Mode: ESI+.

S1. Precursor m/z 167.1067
79.0545:234[C6H7+ loss of C4H8O2] 81.0701:334[C6H9+ loss of C4H6O2] 84.9599:587 85.0650:94[C5H9O+ loss of C5H6O] 91.0543:148[C7H7+ loss of C3H8O2] 93.0700:145[C7H9+ loss of C3H6O2] 95.0856:68[C7H11+ loss of C3H4O2] 97.0649:61[C6H9O+ loss of C4H6O] 97.1013:228[C7H13+ loss of C3H2O2] 102.9704:119 105.0700:73[C8H9+ loss of C2H6O2] 107.0856:924[C8H11+ loss of C2H4O2] 109.0649:999[C7H9O+ loss of C3H6O] 111.0805:34 120.9809:59 121.1013:265[C9H13+ loss of CH2O2] 123.0806:93[C8H11O+ loss of C2H4O] 125.0962:491[C8H13O+ loss of C2H2O] 131.0856:282[C10H11+ loss of 2 H2O] 139.1120:41[C9H15O+ loss of CO] 149.0963:331[C10H13O+ loss of H2O] 167.1068:724[C10H15O2+ precursor]
Interpretation: Likely formula C10H14O2 ([M+H]+, ion C10H15O2+). Estimated probability 0.82. It comes off at 6.0 min.

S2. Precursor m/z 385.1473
91.0541:15[C7H7+] 101.0962:13[C6H13O+] 115.0754:17[C6H11O2+] 117.0913:169[C6H13O2+] 118.0944:66 127.0366:15[C4H8NaO3+] 133.1010:15[C10H13+] 175.1326:42[C9H19O3+] 176.1367:51 195.0629:202[C8H12NaO4+] 213.0736:263[C8H14NaO5+] 281.0999:254[C12H18NaO6+] 286.1528:13 299.1103:232[C12H20NaO7+ loss of C4H6O2] 303.1592:13 313.1402:13 322.1711:25 332.1570:21 349.1659:15 350.1670:27 368.2722:84 385.1474:999[C16H26NaO9+ precursor]
Interpretation: [M+Na]+ of C16H26O9; a weak lead is CC(O)CC(=O)OC(C)CC(=O)OC(C)CC(=O)OC(C)CC(=O)O or something close to it. Estimated probability 0.51. It comes off at 6.3 min.
Possible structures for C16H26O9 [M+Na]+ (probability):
CC(O)CC(=O)OC(C)CC(=O)OC(C)CC(=O)OC(C)CC(=O)O (0.40)
not listed (0.60)

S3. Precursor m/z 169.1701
81.0701:31 86.0966:841[C5H12N+ loss of C5H9N] 93.0700:77 99.0441:25 109.0649:26 111.0806:239 113.1074:80[C6H13N2+ loss of C4H8] 125.1074:41[C7H13N2+ loss of C3H8] 128.0194:32 133.1015:30 146.0299:59 169.1701:999[C10H21N2+ precursor]
Interpretation: Likely formula C10H20N2 ([M+H]+, ion C10H21N2+). Estimated probability 0.86. It comes off at 6.5 min.

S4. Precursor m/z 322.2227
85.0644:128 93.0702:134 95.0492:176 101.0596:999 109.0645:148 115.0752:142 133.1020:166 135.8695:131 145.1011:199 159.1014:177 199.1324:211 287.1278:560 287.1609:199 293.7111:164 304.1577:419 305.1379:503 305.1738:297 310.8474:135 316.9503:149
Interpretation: Tentative composition C15H32NO6+. A better scan would help confirm this. It comes off at 6.5 min.

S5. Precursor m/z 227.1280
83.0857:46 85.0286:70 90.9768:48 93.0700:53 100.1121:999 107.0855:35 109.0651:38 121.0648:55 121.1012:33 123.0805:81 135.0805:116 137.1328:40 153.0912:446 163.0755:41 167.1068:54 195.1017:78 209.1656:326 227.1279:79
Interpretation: Likely formula C12H18O4 ([M+H]+, ion C12H19O4+). Much of the strong signal is not assigned to this ion. It comes off at 6.6 min.

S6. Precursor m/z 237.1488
89.0598:245 93.0699:49[C7H9+] 99.0443:42[C5H7O2+] 107.0857:45[C8H11+] 109.0649:62[C7H9O+] 111.0806:51[C7H11O+] 119.0857:58[C9H11+] 121.0654:41[C8H9O+] 131.0855:41[C10H11+] 133.1012:52[C10H13+] 135.0806:50[C9H11O+] 135.1168:45[C10H15+] 149.0235:798 159.1171:222[C12H15+ loss of C2H6O3] 163.0757:67[C10H11O2+ loss of C4H10O] 173.1327:42[C13H17+ loss of CH2O2 + H2O] 177.1273:110[C12H17O+ loss of C2H4O2] 179.1066:42[C11H15O2+ loss of C3H6O] 181.0860:98[C10H13O3+ loss of C4H8] 201.1278:51[C14H17O+ loss of 2 H2O] 219.1383:126[C14H19O2+ loss of H2O] 237.1486:999[C14H21O3+ precursor]
Interpretation: Likely formula C14H20O3 ([M+H]+, ion C14H21O3+). Estimated probability 0.97. It comes off at 6.7 min.

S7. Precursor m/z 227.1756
81.0703:32 83.0858:40 90.9767:50 93.0700:49[C7H9+] 95.0857:40 99.0443:48[C5H7O2+] 100.1122:999[C6H14N+] 107.0856:73[C8H11+] 109.0650:33 109.1014:427[C8H13+] 121.1013:93[C9H13+] 123.0806:57[C8H11O+] 127.1120:64[C8H15O+] 133.1013:91[C10H13+ loss of C2H10N2O2] 135.0806:34 149.1327:97[C11H17+ loss of CH6N2O2] 151.1122:47[C10H15O+ loss of C2H8N2O] 167.1069:69[C10H15O2+ loss of C2H8N2] 173.1326:60 191.1432:68 209.1661:310 227.1760:497[C12H23N2O2+ precursor]
Interpretation: Tentative composition C12H23N2O2+. Estimated probability 0.67. It comes off at 6.8 min.
Possible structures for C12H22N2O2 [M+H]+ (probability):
1,8-diazacyclotetradecane-2,7-dione, O=C1CCCCC(=O)NCCCCCCN1 (0.10)
not listed (0.90)

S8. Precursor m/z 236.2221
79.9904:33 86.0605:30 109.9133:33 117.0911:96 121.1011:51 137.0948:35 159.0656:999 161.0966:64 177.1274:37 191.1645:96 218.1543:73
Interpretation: No confident formula. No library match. It comes off at 6.9 min.

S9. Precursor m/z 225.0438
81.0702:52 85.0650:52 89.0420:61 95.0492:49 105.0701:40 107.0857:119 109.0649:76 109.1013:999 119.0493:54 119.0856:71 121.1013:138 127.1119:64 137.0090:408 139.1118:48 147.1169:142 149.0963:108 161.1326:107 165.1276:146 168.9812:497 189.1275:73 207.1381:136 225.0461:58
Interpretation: Neutral losses: C4H8 to 168.9812. Fragments with one fitting formula: 109.0649 C7H9O+, 85.0650 C5H9O+, 81.0702 C6H9+. No confident formula. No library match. It comes off at 6.9 min.

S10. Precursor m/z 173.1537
75.0443:48[C3H7O2+ loss of C7H14] 81.0703:38 83.0494:30 86.0966:36 90.9034:42 95.0856:115[C7H11+ loss of C3H10O2] 97.1014:48[C7H13+ loss of C3H8O2] 99.0807:50[C6H11O+ loss of C4H10O] 100.0758:127 100.1123:230 105.0337:43 111.0442:61 115.1118:117[C7H15O+ loss of C3H6O] 117.0911:999[C6H13O2+ loss of C4H8] 128.1435:139 131.0855:41 145.1010:41 155.0707:60 173.1538:270[C10H21O2+ precursor]
Interpretation: Likely formula C10H20O2 ([M+H]+, ion C10H21O2+). Estimated probability 0.89. It comes off at 7.0 min.

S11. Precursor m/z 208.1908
84.9599:166 97.1013:125[C7H13+] 102.9705:35 115.1119:999[C7H15O+ loss of C3H11NO2] 117.0911:108 125.9864:32 143.9968:64 173.1539:222[C10H21O2+ loss of H2O + NH3] 191.1644:601[C10H23O3+ loss of NH3]
Interpretation: Likely formula C10H22O3 ([M+NH4]+, ion C10H26NO3+). Estimated probability 0.73. It comes off at 7.0 min.
Possible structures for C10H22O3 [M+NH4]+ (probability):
1-(1-butoxypropan-2-yloxy)propan-2-ol, CCCCOCC(C)OCC(C)O (0.15)
not listed (0.85)

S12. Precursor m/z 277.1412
105.0184:58[C3H5O4+] 129.0185:82[C5H5O4+] 133.0495:122[C5H9O4+] 139.0027:28 157.0497:750[C7H9O4+] 203.0909:28 245.0787:80 277.1411:999[C14H22NaO4+ precursor]
Interpretation: Tentative composition C14H22NaO4+. Another ion of the same compound would help confirm this. Estimated probability 0.69. It comes off at 7.1 min.

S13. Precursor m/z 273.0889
98.9842:48[H4O4P+] 99.0805:206[C6H11O+] 115.0543:36 117.0700:96[C9H9+] 175.0157:872[C6H8O4P+ loss of C6H10O] 187.0156:475[C7H8O4P+ loss of C5H10O] 205.0260:47[C7H10O5P+ loss of C5H8] 215.0469:999[C9H12O4P+ loss of C3H6O] 273.0882:64[C12H18O5P+ precursor]
Interpretation: Tentative composition C12H18O5P+. Estimated probability 0.78. It comes off at 7.2 min.

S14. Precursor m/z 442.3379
81.0701:66[C6H9+] 87.0441:64[C4H7O2+] 89.0599:306[C4H9O2+] 99.0442:463[C5H7O2+] 99.0805:70[C6H11O+] 101.0964:33 115.0756:127[C6H11O2+] 117.0911:999[C6H13O2+] 121.0755:33 133.0860:209[C6H13O3+] 175.1331:396[C9H19O3+] 177.1123:43[C8H17O4+] 233.1743:205[C12H25O4+] 343.1907:30 361.1632:33 361.2032:35 362.2246:33 425.3116:139[C21H45O8+ loss of NH3]
Interpretation: [M+NH4]+ of C21H44O8; a weak lead is PPG (7), CC(O)COC(C)COC(C)COC(C)COC(C)COC(C)COC(C)CO or something close to it. Estimated probability 0.55. It comes off at 7.2 min.

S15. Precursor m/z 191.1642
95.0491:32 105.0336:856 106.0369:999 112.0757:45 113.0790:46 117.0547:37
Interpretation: Ion formula C10H23O3+; adduct and structure open. A better scan would help confirm this. It comes off at 7.2 min.

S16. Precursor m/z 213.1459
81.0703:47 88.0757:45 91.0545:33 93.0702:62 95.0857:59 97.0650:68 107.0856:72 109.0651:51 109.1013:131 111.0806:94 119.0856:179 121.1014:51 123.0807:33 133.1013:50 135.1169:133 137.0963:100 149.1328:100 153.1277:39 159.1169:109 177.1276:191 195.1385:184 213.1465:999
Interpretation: Fragments with one fitting formula: 137.0963 C9H13O+. No confident formula. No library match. It comes off at 7.3 min.

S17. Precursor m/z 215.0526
81.0702:98 82.0734:47 83.0857:30 85.0651:38 95.0856:170 96.0890:134 97.0649:30 109.1010:61 110.1047:31 123.0805:32 155.0857:117[C12H11+ loss of COS] 162.1362:126 170.1537:43 175.0156:43 180.1469:52 187.0157:41 197.0416:41[C13H9S+ loss of H2O] 198.0499:999[C13H10S+•] 198.1504:40 215.0526:850[C13H11OS+ precursor]
Interpretation: Tentative composition C13H11OS+. Estimated probability 0.75. It comes off at 7.3 min.
Possible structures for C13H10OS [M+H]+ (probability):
9H-thioxanthene 10-oxide, O=S1c2ccccc2Cc2ccccc21 (0.22)
1-methyldibenzothiophene 5-oxide, Cc1cccc2c1-c1ccccc1S2=O (0.04)
not listed (0.74)

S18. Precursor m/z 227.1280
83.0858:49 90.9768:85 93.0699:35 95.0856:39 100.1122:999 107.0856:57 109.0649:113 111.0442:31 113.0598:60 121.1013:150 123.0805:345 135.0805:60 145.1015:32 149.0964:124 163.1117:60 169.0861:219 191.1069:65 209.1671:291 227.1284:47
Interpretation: Likely formula C12H18O4 ([M+H]+, ion C12H19O4+). It comes off at 7.4 min.

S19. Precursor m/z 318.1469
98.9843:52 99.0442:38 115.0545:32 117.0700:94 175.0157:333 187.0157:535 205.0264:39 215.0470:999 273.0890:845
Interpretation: Neutral losses: C2H7N to 273.0890. Tentative formulas, best first: C14H25NO5P+ (score 0.51, explains 95%). If right, neutral C14H24NO5P, [M+H]+. If C14H25NO5P+: main product ions: 273.0890 C12H18O5P+, 215.0470 C9H12O4P+, 187.0157 C7H8O4P+, 175.0157 C6H8O4P+, 117.0700 C9H9+, 98.9843 H4O4P+. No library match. It comes off at 7.4 min.

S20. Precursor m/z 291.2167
79.0546:94[C6H7+] 81.0703:265[C6H9+] 95.0856:107[C7H11+] 97.0649:245[C6H9O+] 99.0442:128[C5H7O2+] 99.0806:363[C6H11O+] 101.0602:92[C5H9O2+] 101.0962:102[C6H13O+] 107.0857:86[C8H11+] 109.0652:92[C7H9O+] 115.0755:879[C6H11O2+] 117.0914:97[C6H13O2+] 131.0859:163[C10H11+] 133.1013:95[C10H13+] 145.1021:103[C11H13+] 157.1024:90 157.1228:999[C9H17O2+] 171.1177:116 173.0964:99 214.1806:165 273.1479:151 273.1850:224
Interpretation: Likely formula C15H30O5 ([M+H]+, ion C15H31O5+). Estimated probability 0.83. It comes off at 7.5 min.

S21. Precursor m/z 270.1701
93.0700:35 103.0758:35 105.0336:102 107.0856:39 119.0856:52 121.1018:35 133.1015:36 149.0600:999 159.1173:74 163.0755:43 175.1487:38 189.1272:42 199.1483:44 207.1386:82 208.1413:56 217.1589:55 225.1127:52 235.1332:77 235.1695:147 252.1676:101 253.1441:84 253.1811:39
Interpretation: Likely formula C14H20O4 ([M+NH4]+, ion C14H24NO4+). Much of the strong signal is not assigned to this ion. It comes off at 7.6 min.

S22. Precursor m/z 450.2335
83.0493:54[C5H7O+] 111.0442:119[C6H7O2+] 127.0755:35 155.0704:999[C8H11O3+] 173.0810:216[C8H13O4+] 217.1073:175[C10H17O5+] 261.1334:30 389.1811:144[C18H29O9+ loss of C2H7NO] 433.2074:971[C20H33O10+ loss of NH3]
Interpretation: Likely 1,4,7,14,17,20-hexaoxacyclohexacosane-8,13,21,26-tetrone, O=C1CCCCC(=O)OCCOCCOC(=O)CCCCC(=O)OCCOCCO1 (C20H32O10, [M+NH4]+). Estimated probability 0.73. It comes off at 7.6 min.
Possible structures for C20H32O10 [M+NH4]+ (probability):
1,4,7,14,17,20-hexaoxacyclohexacosane-8,13,21,26-tetrone, O=C1CCCCC(=O)OCCOCCOC(=O)CCCCC(=O)OCCOCCO1 (0.73)
not listed (0.27)

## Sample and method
Source given for the study: environmental samples
MS platform: Q Exactive
Study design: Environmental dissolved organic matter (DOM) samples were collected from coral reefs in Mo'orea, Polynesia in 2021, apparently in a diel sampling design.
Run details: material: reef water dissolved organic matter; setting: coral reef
Data set: Moorea2021 Diel PearlJam Recharge
Repository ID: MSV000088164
